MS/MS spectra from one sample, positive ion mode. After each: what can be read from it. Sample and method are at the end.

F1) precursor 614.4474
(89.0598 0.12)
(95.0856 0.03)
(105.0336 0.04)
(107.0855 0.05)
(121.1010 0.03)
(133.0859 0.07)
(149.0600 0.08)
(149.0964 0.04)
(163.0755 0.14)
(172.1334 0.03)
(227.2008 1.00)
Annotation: [M+NH4]+ of C30H60O11; a weak lead is CCCCCCCCCCCC(=O)OCCOCCOCCOCCOCCOCCOCCOCCOCCO or something close to it. Class: Fatty Acyls. Estimated probability 0.51. Elutes at 10.7 min.
Annotated peaks: 227.2008: C14H27O2+ | 163.0755: C10H11O2+ | 149.0600: C9H9O2+ | 133.0859: C6H13O3+ | 107.0855: C8H11+ | 89.0598: C4H9O2+
Possible structures for C30H60O11 [M+NH4]+ (probability): CCCCCCCCCCCC(=O)OCCOCCOCCOCCOCCOCCOCCOCCOCCO 0.29 | none of these 0.71

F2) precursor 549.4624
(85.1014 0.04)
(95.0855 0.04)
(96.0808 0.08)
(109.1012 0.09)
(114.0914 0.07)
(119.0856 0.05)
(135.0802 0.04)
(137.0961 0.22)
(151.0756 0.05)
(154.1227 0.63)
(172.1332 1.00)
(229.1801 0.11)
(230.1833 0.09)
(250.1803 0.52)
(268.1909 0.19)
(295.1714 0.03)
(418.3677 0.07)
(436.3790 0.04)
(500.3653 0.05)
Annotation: Ranked ion formulas (unconfirmed): C33H61N2O4+ (score 0.79, explains 90%). Under C33H61N2O4+: main product ions: 436.3790 C27H50NO3+, 418.3677 C27H48NO2+, 268.1909 C15H26NO3+, 250.1803 C15H24NO2+, 229.1801 C13H25O3+, 172.1332 C9H18NO2+, 154.1227 C9H16NO+, 151.0756 C9H11O2+, 137.0961 C9H13O+, 119.0856 C9H11+, 114.0914 C6H12NO+, 109.1012 C8H13+, 96.0808 C6H10N+, 95.0855 C7H11+. Elutes at 11.5 min.

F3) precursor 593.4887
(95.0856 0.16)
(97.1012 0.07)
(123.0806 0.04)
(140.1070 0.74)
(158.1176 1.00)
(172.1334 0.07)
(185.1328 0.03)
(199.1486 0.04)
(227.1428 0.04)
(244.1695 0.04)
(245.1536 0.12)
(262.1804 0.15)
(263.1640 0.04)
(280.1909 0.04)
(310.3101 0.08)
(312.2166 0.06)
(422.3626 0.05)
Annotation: Ranked ion formulas (unconfirmed): C35H65N2O5+ (score 0.78, explains 100%). Under C35H65N2O5+: fragments: 422.3626 C26H48NO3+, 312.2166 C17H30NO4+, 310.3101 C20H40NO+, 262.1804 C16H24NO2+, 245.1536 C16H21O2+, 172.1334 C9H18NO2+, 158.1176 C8H16NO2+, 140.1070 C8H14NO+, 123.0806 C8H11O+, 97.1012 C7H13+, 95.0856 C7H11+. Elutes at 11.4 min.

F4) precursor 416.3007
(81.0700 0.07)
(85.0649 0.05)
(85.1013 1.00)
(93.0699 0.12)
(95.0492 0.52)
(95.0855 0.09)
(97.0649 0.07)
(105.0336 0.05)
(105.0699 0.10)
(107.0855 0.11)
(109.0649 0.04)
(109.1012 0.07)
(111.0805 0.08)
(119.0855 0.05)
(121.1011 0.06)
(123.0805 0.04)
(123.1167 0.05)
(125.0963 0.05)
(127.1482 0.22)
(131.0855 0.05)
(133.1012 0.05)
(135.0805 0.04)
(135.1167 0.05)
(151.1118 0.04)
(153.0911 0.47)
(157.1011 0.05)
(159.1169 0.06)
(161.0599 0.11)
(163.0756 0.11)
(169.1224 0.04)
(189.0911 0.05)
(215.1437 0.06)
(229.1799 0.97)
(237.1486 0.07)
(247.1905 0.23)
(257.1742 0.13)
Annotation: Ion C22H42NO6+, likely [M+NH4]+ of C22H38O6; structure open. Estimated probability 0.85. Elutes at 10.5 min.
Annotated peaks: 257.1742: C14H25O4+ (C8H17NO2 lost) | 247.1905: C13H27O4+ (C9H15NO2 lost) | 229.1799: C13H25O3+ (C9H17NO3 lost) | 215.1437: C15H19O+ | 189.0911: C12H13O2+ | 169.1224: C10H17O2+ | 163.0756: C10H11O2+ | 161.0599: C10H9O2+ | 159.1169: C12H15+ | 157.1011: C12H13+ | 153.0911: C9H13O2+ | 135.1167: C10H15+ | 135.0805: C9H11O+ | 133.1012: C10H13+ | 131.0855: C10H11+ | 127.1482: C9H19+ | 125.0963: C8H13O+ | 123.1167: C9H15+ | 123.0805: C8H11O+ | 121.1011: C9H13+ | 119.0855: C9H11+ | 111.0805: C7H11O+ | 109.1012: C8H13+ | 109.0649: C7H9O+ | 107.0855: C8H11+ | 105.0699: C8H9+ | 105.0336: C7H5O+ | 97.0649: C6H9O+ | 95.0855: C7H11+ | 95.0492: C6H7O+ | 93.0699: C7H9+ | 85.1013: C6H13+ | 85.0649: C5H9O+ | 81.0700: C6H9+

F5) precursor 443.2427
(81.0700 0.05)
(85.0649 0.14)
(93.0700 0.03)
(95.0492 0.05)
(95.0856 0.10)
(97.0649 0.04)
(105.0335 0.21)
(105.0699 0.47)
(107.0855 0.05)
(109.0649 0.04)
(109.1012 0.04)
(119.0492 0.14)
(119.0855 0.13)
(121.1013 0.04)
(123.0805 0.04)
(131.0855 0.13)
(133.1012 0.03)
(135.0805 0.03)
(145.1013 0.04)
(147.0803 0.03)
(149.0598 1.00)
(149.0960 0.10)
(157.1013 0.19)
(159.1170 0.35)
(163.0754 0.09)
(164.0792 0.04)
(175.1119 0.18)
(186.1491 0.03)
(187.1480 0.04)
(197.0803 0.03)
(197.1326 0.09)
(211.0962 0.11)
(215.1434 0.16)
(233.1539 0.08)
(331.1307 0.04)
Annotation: Tentative composition C26H35O6+. Estimated probability 0.86. Elutes at 10.6 min.
Annotated peaks: 233.1539: C15H21O2+ | 215.1434: C15H19O+ | 211.0962: C11H15O4+ | 197.1326: C15H17+ | 187.1480: C14H19+ | 175.1119: C12H15O+ | 163.0754: C10H11O2+ | 159.1170: C12H15+ | 157.1013: C12H13+ | 149.0960: C10H13O+ | 149.0598: C9H9O2+ | 131.0855: C10H11+ | 121.1013: C9H13+ | 119.0855: C9H11+ | 119.0492: C8H7O+ | 109.1012: C8H13+ | 107.0855: C8H11+ | 105.0699: C8H9+ | 105.0335: C7H5O+ | 95.0856: C7H11+ | 95.0492: C6H7O+ | 85.0649: C5H9O+ | 81.0700: C6H9+

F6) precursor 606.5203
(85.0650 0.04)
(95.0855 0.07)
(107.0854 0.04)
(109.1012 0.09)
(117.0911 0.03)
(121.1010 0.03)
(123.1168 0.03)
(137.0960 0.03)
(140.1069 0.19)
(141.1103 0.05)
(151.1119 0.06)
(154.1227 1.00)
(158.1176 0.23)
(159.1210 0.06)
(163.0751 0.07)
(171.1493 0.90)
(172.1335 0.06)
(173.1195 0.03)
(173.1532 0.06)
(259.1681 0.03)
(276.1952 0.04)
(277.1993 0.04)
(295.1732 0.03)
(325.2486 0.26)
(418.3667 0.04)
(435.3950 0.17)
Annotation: Ranked ion formulas (unconfirmed): C36H68N3O4+ (score 0.21, explains 91%). Small ions: 173.1532 C10H21O2+, 172.1335 C9H18NO2+, 171.1493 C9H19N2O+, 158.1176 C8H16NO2+, 154.1227 C9H16NO+, 151.1119 C10H15O+, 140.1069 C8H14NO+, 109.1012 C8H13+, 95.0855 C7H11+. Elutes at 11.2 min.

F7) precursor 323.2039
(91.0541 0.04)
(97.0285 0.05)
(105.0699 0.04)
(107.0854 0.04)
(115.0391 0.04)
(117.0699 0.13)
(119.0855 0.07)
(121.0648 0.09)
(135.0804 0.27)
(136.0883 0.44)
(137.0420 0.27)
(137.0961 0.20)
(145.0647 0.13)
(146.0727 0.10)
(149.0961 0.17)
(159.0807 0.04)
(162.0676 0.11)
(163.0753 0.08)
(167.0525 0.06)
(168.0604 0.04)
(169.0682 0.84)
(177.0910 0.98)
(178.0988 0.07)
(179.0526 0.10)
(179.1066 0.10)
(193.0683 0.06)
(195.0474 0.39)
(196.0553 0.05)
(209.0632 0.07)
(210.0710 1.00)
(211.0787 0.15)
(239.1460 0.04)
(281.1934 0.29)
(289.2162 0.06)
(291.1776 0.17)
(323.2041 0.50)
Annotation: Tentative composition C19H31O2S+. Estimated probability 0.72. Elutes at 11.3 min.
Annotated peaks: 323.2041: precursor | 291.1776: C18H27OS+ (CH4O lost) | 289.2162: C19H29O2+ (H2S lost) | 281.1934: C17H29OS+ (C2H2O lost) | 211.0787: C11H15O2S+ (C8H16 lost) | 210.0710: C11H14O2S+• | 209.0632: C11H13O2S+ (C8H18 lost) | 195.0474: C10H11O2S+ (C9H20 lost) | 193.0683: C11H13OS+ (C8H18O lost) | 179.1066: C11H15O2+ (C8H16S lost) | 179.0526: C10H11OS+ (C9H20O lost) | 177.0910: C11H13O2+ (C8H18S lost) | 169.0682: C9H13OS+ (C10H18O lost) | 167.0525: C9H11OS+ (C10H20O lost) | 163.0753: C10H11O2+ (C9H20S lost) | 162.0676: C10H10O2+• | 159.0807: C11H11O+ (C8H20OS lost) | 149.0961: C10H13O+ (C9H18OS lost) | 145.0647: C10H9O+ (C9H22OS lost) | 137.0961: C9H13O+ (C10H18OS lost) | 137.0420: C8H9S+ (C11H22O2 lost) | 136.0883: C9H12O+• | 135.0804: C9H11O+ (C10H20OS lost) | 121.0648: C8H9O+ | 119.0855: C9H11+ | 117.0699: C9H9+ | 107.0854: C8H11+ | 97.0285: C5H5O2+ | 91.0541: C7H7+

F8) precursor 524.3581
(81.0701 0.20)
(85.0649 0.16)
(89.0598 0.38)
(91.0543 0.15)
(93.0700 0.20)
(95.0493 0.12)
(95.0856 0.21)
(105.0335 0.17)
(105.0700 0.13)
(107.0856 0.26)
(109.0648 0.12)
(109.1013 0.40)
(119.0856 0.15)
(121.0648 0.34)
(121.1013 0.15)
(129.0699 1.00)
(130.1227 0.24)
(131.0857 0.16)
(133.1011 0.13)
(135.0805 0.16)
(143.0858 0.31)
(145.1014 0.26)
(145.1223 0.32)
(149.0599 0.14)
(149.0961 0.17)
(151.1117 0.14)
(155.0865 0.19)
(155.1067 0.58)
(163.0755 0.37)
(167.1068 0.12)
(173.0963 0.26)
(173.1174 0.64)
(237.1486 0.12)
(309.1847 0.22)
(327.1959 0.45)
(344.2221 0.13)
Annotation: Composition C29H50NO7+; not identified further. This scan alone may not settle the call. Estimated probability 0.95. Elutes at 10.9 min.
Annotated peaks: 237.1486: C14H21O3+ | 173.1174: C9H17O3+ | 173.0963: C12H13O+ | 167.1068: C10H15O2+ | 163.0755: C10H11O2+ | 155.1067: C9H15O2+ | 155.0865: C12H11+ | 151.1117: C10H15O+ | 149.0961: C10H13O+ | 149.0599: C9H9O2+ | 145.1223: C8H17O2+ | 145.1014: C11H13+ | 143.0858: C11H11+ | 135.0805: C9H11O+ | 133.1011: C10H13+ | 131.0857: C10H11+ | 129.0699: C10H9+ | 121.1013: C9H13+ | 121.0648: C8H9O+ | 119.0856: C9H11+ | 109.1013: C8H13+ | 109.0648: C7H9O+ | 107.0856: C8H11+ | 105.0700: C8H9+ | 105.0335: C7H5O+ | 95.0856: C7H11+ | 95.0493: C6H7O+ | 93.0700: C7H9+ | 91.0543: C7H7+ | 85.0649: C5H9O+ | 81.0701: C6H9+

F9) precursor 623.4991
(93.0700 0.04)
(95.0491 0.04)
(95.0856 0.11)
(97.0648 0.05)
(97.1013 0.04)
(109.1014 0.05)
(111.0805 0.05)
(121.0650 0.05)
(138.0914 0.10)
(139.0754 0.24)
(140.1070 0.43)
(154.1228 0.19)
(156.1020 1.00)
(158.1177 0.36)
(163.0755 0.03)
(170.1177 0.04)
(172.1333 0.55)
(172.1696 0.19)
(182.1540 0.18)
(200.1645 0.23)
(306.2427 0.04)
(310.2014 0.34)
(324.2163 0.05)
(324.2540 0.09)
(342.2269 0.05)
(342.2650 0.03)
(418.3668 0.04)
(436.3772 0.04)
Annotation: Tentative composition C36H67N2O6+. Estimated probability 0.81. Elutes at 11.3 min.
Annotated peaks: 342.2269: C18H32NO5+ | 324.2540: C19H34NO3+ | 324.2163: C18H30NO4+ | 310.2014: C17H28NO4+ | 200.1645: C11H22NO2+ | 182.1540: C11H20NO+ | 172.1696: C10H22NO+ | 172.1333: C9H18NO2+ | 158.1177: C8H16NO2+ | 156.1020: C8H14NO2+ | 154.1228: C9H16NO+ | 140.1070: C8H14NO+ | 139.0754: C8H11O2+ | 138.0914: C8H12NO+ | 121.0650: C8H9O+ | 111.0805: C7H11O+ | 109.1014: C8H13+ | 97.0648: C6H9O+ | 95.0856: C7H11+ | 93.0700: C7H9+

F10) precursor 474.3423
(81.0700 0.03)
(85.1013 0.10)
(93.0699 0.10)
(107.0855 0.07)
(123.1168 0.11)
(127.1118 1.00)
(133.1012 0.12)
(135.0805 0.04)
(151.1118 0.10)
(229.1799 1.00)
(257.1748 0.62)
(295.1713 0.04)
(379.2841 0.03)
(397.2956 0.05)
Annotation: Tentative composition C25H48NO7+. Estimated probability 0.75. Elutes at 10.9 min.
Annotated peaks: 397.2956: C23H41O5+ (C2H7NO2 lost) | 257.1748: C14H25O4+ | 229.1799: C13H25O3+ | 151.1118: C10H15O+ | 133.1012: C10H13+ | 127.1118: C8H15O+ | 123.1168: C9H15+ | 107.0855: C8H11+ | 93.0699: C7H9+ | 85.1013: C6H13+

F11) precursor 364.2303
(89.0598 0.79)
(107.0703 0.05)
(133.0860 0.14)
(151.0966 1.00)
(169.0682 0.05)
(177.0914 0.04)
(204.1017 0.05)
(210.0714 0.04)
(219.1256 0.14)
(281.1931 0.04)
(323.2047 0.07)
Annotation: Tentative composition C21H34NO2S+. This ion alone may not settle the call. Much of the strong signal is not assigned to this ion. Elutes at 11.4 min.

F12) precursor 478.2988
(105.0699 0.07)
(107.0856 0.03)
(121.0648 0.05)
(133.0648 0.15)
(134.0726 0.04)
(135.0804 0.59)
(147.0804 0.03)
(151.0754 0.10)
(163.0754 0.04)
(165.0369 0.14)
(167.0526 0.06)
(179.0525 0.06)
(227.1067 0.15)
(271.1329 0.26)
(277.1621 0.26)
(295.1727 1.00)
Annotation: Tentative composition C27H44NO4S+. Estimated probability 0.53. Elutes at 10.8 min.
Annotated peaks: 295.1727: C17H27O2S+ (C10H17NO2 lost) | 277.1621: C17H25OS+ | 271.1329: C17H19O3+ | 227.1067: C15H15O2+ | 179.0525: C10H11OS+ | 167.0526: C9H11OS+ | 165.0369: C9H9OS+ | 151.0754: C9H11O2+ | 135.0804: C9H11O+ | 133.0648: C9H9O+ | 121.0648: C8H9O+ | 105.0699: C8H9+

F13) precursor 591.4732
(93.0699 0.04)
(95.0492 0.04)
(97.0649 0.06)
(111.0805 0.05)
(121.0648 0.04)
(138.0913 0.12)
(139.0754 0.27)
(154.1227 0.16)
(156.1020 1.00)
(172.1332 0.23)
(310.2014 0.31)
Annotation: Ranked ion formulas (unconfirmed): C35H63N2O5+ (score 0.79, explains 100%). Under C35H63N2O5+: peaks explained: 310.2014 C17H28NO4+, 172.1332 C9H18NO2+, 156.1020 C8H14NO2+, 154.1227 C9H16NO+, 139.0754 C8H11O2+, 138.0913 C8H12NO+, 121.0648 C8H9O+, 111.0805 C7H11O+, 97.0649 C6H9O+, 93.0699 C7H9+. Elutes at 11.3 min.

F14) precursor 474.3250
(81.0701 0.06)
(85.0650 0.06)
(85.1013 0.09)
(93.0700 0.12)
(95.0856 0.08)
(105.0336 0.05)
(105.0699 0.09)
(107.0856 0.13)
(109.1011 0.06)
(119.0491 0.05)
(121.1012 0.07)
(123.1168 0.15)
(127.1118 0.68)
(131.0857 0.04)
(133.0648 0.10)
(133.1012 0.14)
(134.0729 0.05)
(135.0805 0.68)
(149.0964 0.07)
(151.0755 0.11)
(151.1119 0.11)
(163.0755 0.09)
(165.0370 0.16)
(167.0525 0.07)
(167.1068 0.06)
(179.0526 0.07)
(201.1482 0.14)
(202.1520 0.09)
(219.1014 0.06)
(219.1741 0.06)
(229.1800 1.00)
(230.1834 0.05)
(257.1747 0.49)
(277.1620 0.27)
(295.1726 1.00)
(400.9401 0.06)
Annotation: Ranked ion formulas (unconfirmed): C25H48NO5S+ (score 0.27, explains 81%). Small ions: 167.1068 C10H15O2+, 151.1119 C10H15O+, 151.0755 C9H11O2+, 149.0964 C10H13O+, 135.0805 C9H11O+, 133.1012 C10H13+, 127.1118 C8H15O+, 123.1168 C9H15+, 121.1012 C9H13+, 109.1011 C8H13+, 107.0856 C8H11+, 105.0699 C8H9+, 95.0856 C7H11+, 93.0700 C7H9+, 85.1013 C6H13+, 85.0650 C5H9O+, 81.0701 C6H9+. Elutes at 10.9 min.

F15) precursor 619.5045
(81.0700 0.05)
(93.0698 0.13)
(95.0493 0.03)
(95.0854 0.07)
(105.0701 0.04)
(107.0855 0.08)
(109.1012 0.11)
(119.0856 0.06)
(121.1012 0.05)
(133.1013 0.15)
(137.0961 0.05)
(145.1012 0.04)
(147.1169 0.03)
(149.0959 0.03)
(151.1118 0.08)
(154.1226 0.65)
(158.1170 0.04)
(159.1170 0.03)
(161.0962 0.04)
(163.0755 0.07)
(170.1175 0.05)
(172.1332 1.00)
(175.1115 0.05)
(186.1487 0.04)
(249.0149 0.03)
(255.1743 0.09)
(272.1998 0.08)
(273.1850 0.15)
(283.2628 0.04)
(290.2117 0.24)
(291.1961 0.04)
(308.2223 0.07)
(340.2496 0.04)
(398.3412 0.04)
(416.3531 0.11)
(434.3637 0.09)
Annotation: Tentative composition C37H67N2O5+. Estimated probability 0.62. Elutes at 11.3 min.
Annotated peaks: 434.3637: C27H48NO3+ (C10H19NO2 lost) | 416.3531: C27H46NO2+ | 308.2223: C18H30NO3+ | 290.2117: C18H28NO2+ | 273.1850: C18H25O2+ | 255.1743: C18H23O+ | 186.1487: C10H20NO2+ | 175.1115: C12H15O+ | 172.1332: C9H18NO2+ | 170.1175: C9H16NO2+ | 163.0755: C10H11O2+ | 154.1226: C9H16NO+ | 151.1118: C10H15O+ | 137.0961: C9H13O+ | 133.1013: C10H13+ | 121.1012: C9H13+ | 119.0856: C9H11+ | 109.1012: C8H13+ | 107.0855: C8H11+ | 95.0854: C7H11+ | 93.0698: C7H9+ | 81.0700: C6H9+

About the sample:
Source given for the study: environmental samples
MS platform: Q Exactive
Study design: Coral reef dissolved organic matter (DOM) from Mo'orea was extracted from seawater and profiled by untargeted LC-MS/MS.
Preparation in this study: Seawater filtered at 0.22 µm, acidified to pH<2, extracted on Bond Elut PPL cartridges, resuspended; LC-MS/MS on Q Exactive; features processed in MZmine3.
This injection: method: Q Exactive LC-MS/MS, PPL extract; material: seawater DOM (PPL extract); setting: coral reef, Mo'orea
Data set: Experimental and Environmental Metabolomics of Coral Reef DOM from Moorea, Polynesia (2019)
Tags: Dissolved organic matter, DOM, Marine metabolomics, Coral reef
